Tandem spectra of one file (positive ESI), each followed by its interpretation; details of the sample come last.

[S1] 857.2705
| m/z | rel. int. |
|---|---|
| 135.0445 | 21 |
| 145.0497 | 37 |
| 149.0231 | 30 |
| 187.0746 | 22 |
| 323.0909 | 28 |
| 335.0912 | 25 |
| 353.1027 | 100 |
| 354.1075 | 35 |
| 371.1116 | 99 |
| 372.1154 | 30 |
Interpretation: [M+H]+ of C38H48O22; a weak lead is O=C(c1ccc2c(c1)OCO2)C1COC(c2ccc3c(c2)OCO3)C1COC1OC(CO)C(OC2OC(CO)C(OC3OC(CO)C(O)C(O)C3O)C(O)C2O)C(O)C1O or something close to it. RT 4.1 min.
Annotated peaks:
  m/z 135.0445 C8H7O2+
  m/z 145.0497 C6H9O4+
  m/z 149.0231 C8H5O3+
  m/z 187.0746 C12H11O2+
  m/z 323.0909 C19H15O5+
  m/z 335.0912 C20H15O5+
  m/z 353.1027 C20H17O6+
  m/z 371.1116 C20H19O7+

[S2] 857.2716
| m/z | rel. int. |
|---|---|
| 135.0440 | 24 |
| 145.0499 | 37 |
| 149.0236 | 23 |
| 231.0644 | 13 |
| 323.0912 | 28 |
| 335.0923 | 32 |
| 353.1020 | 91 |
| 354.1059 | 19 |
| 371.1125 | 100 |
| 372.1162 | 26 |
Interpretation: [M+H]+ of C38H48O22; a weak lead is O=C(c1ccc2c(c1)OCO2)C1COC(c2ccc3c(c2)OCO3)C1COC1OC(CO)C(OC2OC(CO)C(OC3OC(CO)C(O)C(O)C3O)C(O)C2O)C(O)C1O or something close to it. RT 4.0 min.
Annotated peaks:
  m/z 135.0440 C8H7O2+
  m/z 145.0499 C6H9O4+
  m/z 149.0236 C8H5O3+
  m/z 323.0912 C19H15O5+
  m/z 335.0923 C20H15O5+
  m/z 353.1020 C20H17O6+
  m/z 371.1125 C20H19O7+

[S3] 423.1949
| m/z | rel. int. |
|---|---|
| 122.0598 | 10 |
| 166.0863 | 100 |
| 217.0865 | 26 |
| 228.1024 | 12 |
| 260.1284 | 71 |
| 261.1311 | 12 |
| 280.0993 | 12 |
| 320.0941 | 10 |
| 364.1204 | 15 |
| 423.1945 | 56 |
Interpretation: Mass differences fit C3H9N to 364.1204. Small ions: 122.0598 C7H8NO+. Formula: undetermined. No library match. RT 3.9 min.

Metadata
Source given for the study: food metagenome
Instrument: maXis
Preparation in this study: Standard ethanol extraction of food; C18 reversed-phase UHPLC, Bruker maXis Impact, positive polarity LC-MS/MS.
Method: C18 RP-UHPLC, maXis Impact, positive LC-MS/MS
Extract: ethanol
Material: Crackers_NS_as_to_sweet_or_nonsweet
Dataset: GFOP - Food - Plate13 complex
MassIVE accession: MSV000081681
